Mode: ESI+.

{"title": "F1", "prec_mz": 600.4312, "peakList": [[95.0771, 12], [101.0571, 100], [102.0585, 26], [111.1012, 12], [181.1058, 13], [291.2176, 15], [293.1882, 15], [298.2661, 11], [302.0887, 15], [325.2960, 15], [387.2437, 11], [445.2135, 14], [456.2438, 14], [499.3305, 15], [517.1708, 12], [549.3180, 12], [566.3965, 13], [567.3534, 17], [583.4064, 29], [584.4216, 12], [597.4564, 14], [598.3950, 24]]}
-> Precursor loses NH3 to 583.4064. Formula candidates: C35H58N3O5+ (score 0.08, explains 54%). tR 1279 s.

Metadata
Source: Bacteria (unidentified marine isolate)
Instrument: micrOTOF-Q II
Preparation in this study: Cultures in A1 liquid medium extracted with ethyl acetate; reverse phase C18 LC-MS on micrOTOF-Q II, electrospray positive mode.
Study design: Marine bacteria isolates were grown in A1 liquid medium and extracted with ethyl acetate for molecular networking. Isolates are annotated with insecticidal and cytotoxic activity and origin.
Medium: A1 liquid medium
Method: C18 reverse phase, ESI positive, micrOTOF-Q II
Insecticidal activity class: C
Extract: ethyl acetate
Material: bacterial culture extract
Study: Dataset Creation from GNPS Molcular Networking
